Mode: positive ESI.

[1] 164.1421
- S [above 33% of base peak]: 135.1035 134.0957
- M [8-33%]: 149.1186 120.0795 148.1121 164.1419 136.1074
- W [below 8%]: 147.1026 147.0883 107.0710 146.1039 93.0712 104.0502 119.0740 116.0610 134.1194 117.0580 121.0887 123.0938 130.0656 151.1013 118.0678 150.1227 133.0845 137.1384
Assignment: Likely formula C11H17N ([M+H]+, ion C11H18N+). Estimated probability 0.90. Observed at 11.6 min.
Peaks: 164.1419 C11H18N+ (precursor); 148.1121 C10H14N+ (CH4 lost); 134.0957 C9H12N+ (C2H6 lost); 120.0795 C8H10N+ (C3H8 lost)

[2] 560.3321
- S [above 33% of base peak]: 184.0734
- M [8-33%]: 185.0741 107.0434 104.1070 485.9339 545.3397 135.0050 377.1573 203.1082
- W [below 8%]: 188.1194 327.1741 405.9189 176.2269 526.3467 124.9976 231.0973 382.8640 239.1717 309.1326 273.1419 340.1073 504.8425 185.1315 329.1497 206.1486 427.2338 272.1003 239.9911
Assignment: Tentatively the lipid LPC 20:4;O (C28H50NO8P, [M+H]+). Estimated probability 0.58. Observed at 5.4 min.
Peaks: 329.1497 C16H26O5P+; 327.1741 C17H28O4P+; 231.0973 C7H20O6P+; 203.1082 C13H15O2+; 185.1315 C14H17+; 184.0734 C5H15NO4P+; 104.1070 C5H14NO+

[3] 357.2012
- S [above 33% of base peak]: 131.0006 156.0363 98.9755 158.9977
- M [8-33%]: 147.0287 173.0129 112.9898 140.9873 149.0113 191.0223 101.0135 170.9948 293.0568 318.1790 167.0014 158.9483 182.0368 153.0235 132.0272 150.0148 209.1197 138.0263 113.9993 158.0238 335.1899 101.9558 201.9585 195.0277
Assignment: Best ion formula, uncertain: C20H30NaO4+. Another ion of the same compound would help confirm this. Much of the strong signal is not assigned to this ion. Observed at 5.7 min.

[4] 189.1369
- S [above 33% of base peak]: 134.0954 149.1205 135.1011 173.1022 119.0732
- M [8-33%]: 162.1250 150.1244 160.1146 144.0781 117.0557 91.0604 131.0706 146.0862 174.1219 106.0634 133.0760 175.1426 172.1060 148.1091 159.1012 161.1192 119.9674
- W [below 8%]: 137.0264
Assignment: Likely formula C12H16N2 ([M+H]+, ion C12H17N2+). Much of the strong signal is not assigned to this ion. Observed at 11.2 min.

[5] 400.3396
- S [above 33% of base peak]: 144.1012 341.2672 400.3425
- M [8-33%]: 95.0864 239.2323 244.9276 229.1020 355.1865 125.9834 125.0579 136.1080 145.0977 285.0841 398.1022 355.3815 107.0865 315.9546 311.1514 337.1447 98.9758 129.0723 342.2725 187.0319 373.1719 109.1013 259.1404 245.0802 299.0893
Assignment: Best ion formula, uncertain: C23H46NO4+. Much of the strong signal is not assigned to this ion. Observed at 6.5 min.

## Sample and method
Source: Acropora yongei
MS platform: maXis
Material: coral tissue extract
Extract: 70% methanol
Method: C18 UPLC, positive ESI, maXis Q-TOF
Dataset: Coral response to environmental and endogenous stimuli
Tags: coral, bleaching, growth, ontogeny
MassIVE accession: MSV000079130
